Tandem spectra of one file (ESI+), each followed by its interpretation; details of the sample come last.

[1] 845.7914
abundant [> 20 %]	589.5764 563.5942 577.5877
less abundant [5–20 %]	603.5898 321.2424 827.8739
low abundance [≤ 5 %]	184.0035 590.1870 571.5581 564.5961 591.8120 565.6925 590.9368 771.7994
Tentative composition C55H105O5+. Another ion of the same compound would help confirm this. Elutes at 72.0 min.

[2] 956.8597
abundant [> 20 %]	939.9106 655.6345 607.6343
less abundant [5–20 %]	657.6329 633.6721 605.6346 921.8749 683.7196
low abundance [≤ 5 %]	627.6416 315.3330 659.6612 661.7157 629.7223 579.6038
Tentative composition C61H114NO6+. A better scan would help confirm this. Some main peaks are unassigned, so the spectrum may be mixed. Elutes at 71.9 min.

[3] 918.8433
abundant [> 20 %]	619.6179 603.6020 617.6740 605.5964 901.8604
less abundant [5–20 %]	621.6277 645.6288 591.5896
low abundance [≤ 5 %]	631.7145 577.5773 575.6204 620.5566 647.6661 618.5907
Tentative composition C58H112NO6+. A better scan would help confirm this. Elutes at 71.9 min.

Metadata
Organism: Mus musculus
Instrument: LTQ Orbitrap Velos
Sample metadata: material: lung; method: lipidomics LC-MS/MS positive mode, LTQ Orbitrap Velos; time: 4 days
Data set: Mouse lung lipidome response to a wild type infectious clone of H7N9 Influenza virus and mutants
Keywords: omics, lipidomics, H7N9
